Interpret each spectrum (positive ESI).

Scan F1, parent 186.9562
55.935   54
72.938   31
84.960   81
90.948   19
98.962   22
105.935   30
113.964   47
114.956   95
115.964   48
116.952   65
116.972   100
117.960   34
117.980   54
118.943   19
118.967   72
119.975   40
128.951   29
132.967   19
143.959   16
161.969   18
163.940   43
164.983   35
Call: Likely inorganic or metal-containing ion. (p = 0.80). Eluted at 6.6 min.

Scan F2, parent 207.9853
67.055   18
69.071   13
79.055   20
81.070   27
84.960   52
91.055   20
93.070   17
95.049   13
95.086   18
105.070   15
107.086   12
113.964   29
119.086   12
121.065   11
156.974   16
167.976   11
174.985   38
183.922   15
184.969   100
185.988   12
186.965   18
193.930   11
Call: Likely inorganic or metal-containing ion. (p = 0.80). Eluted at 6.6 min.

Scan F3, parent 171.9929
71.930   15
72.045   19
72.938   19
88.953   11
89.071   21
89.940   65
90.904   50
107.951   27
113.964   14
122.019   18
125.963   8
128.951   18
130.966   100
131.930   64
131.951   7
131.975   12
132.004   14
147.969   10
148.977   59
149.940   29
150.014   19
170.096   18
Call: Likely inorganic or metal-containing ion. (p = 0.80). Eluted at 6.6 min.

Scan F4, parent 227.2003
55.055   31 = C4H7+
55.935   25
57.071   29 = C4H9+
67.055   43 = C5H7+
69.070   41 = C5H9+
71.086   19 = C5H11+
72.938   62
79.055   31 = C6H7+
81.070   45 = C6H9+
83.086   25 = C6H11+
84.960   37
91.055   20 = C7H7+
93.070   31 = C7H9+
95.086   55 = C7H11+
107.086   21 = C8H11+
109.101   26 = C8H13+
113.964   100
128.951   22
131.974   20
155.975   21
163.940   26
184.969   27
Call: C14H27O2+; most likely C14H26O2 as [M+H]+. No structure assigned. (p = 0.90). Eluted at 6.6 min.

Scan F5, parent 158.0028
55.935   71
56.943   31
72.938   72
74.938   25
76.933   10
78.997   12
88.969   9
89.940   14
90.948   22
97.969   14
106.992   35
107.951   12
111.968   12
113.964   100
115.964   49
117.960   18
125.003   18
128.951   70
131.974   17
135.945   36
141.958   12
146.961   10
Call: Likely inorganic or metal-containing ion. (p = 0.80). Eluted at 6.7 min.

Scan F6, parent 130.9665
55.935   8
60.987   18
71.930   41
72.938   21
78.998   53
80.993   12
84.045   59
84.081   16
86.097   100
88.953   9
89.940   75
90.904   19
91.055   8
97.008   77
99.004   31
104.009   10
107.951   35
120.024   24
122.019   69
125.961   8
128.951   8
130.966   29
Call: Likely iron adduct ion: FeC2H5NO2+. A better scan would help confirm this. (p = 0.95). Eluted at 6.7 min.

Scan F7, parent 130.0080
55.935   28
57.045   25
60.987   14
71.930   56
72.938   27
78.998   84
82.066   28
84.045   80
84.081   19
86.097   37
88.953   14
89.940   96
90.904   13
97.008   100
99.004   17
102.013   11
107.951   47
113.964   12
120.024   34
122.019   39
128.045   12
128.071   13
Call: Mass differences fit CO to 102.013. Eluted at 6.7 min.

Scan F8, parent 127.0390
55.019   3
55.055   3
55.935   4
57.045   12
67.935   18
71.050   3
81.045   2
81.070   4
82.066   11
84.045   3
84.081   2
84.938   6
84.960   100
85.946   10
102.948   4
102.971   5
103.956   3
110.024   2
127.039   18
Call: Ion formula probably C6H7O3+. The call may need more than this one scan. Much of the strong signal is not assigned to this ion. Eluted at 6.7 min.

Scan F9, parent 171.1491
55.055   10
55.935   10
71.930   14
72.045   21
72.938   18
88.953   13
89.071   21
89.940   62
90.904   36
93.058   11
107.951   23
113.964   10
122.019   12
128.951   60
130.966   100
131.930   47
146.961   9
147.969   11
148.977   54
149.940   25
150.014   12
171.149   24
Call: Ion formula probably C9H19N2O+. The call may need more than this one scan. Much of the strong signal is not assigned to this ion. Eluted at 6.7 min.

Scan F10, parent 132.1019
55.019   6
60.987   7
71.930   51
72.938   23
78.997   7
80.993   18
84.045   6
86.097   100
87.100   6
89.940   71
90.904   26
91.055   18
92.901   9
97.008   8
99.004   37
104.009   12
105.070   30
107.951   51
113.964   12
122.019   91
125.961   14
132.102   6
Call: C6H14NO2+; most likely C6H13NO2 as [M+H]+. No structure assigned. Much of the strong signal is not assigned to this ion. Eluted at 6.7 min.

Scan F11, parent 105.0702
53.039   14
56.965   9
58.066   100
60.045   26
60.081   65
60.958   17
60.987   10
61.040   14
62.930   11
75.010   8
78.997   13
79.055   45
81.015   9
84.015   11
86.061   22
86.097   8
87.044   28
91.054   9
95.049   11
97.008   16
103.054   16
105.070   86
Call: Ion formula probably C8H9+. The call may need more than this one scan. Eluted at 6.7 min.

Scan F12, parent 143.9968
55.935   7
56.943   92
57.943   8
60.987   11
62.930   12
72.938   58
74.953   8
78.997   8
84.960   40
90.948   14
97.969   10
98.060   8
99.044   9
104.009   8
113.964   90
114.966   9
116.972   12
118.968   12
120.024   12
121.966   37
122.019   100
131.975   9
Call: Likely inorganic or metal-containing ion. (p = 0.80). Eluted at 6.7 min.

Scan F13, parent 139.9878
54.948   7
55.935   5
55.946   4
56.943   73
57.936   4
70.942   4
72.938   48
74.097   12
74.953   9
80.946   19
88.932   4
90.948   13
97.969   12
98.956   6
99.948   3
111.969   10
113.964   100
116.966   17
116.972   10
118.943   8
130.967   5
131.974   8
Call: Likely inorganic or metal-containing ion. (p = 0.80). Eluted at 6.7 min.

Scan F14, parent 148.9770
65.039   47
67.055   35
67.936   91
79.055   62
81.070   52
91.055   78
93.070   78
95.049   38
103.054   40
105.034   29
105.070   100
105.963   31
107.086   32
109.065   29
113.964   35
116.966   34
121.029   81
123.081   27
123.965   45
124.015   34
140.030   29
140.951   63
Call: Unknown. Eluted at 6.7 min.

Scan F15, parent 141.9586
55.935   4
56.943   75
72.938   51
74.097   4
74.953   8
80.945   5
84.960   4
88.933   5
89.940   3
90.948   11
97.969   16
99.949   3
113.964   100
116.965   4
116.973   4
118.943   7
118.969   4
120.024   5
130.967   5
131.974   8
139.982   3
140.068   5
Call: Likely inorganic or metal-containing ion. (p = 0.80). Eluted at 6.8 min.

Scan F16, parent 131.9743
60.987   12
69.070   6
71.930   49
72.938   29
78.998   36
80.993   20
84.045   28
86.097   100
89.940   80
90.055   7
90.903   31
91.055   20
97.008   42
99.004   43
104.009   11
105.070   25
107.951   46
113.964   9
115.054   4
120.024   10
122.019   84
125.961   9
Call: Likely inorganic or metal-containing ion. A better scan would help confirm this. (p = 0.78). Eluted at 6.8 min.

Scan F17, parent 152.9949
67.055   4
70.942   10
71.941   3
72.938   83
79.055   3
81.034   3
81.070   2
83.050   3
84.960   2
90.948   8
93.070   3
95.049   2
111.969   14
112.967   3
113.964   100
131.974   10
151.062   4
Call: Likely inorganic or metal-containing ion. (p = 0.80). Eluted at 6.8 min.

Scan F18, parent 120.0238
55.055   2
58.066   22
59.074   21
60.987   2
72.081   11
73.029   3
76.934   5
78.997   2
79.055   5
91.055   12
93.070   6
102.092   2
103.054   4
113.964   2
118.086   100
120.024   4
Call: No confident match or formula. Eluted at 6.8 min.

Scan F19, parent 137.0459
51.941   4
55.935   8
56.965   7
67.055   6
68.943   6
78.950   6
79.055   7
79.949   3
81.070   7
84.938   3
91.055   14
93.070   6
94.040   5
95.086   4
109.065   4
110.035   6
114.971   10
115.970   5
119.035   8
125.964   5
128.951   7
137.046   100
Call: Ion formula probably C5H5N4O+. A better scan would help confirm this. Eluted at 6.8 min.

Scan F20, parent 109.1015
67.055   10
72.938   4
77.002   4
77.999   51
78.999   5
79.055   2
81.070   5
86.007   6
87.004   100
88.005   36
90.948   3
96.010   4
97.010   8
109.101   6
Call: Ion formula probably C8H13+. May be an in-source fragment. Much of the strong signal is not assigned to this ion. Eluted at 6.8 min.

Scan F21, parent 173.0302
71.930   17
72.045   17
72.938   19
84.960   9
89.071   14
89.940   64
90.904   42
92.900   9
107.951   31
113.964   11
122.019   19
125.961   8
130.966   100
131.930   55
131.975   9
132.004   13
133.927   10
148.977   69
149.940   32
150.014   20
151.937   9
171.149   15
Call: Likely inorganic or metal-containing ion. (p = 0.80). Eluted at 6.8 min.

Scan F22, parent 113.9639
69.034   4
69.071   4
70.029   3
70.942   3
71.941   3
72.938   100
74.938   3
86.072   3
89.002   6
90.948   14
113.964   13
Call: Likely inorganic or metal-containing ion. A better scan would help confirm this. (p = 0.75). Eluted at 6.9 min.

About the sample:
Species: Mus musculus
Mass spectrometer: Q Exactive
Preparation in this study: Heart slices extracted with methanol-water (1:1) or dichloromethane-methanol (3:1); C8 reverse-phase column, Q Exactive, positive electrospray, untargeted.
Material: heart slices
Method: C8 column, positive mode, Q Exactive
Extract: dichloromethane-methanol (3:1)
Project: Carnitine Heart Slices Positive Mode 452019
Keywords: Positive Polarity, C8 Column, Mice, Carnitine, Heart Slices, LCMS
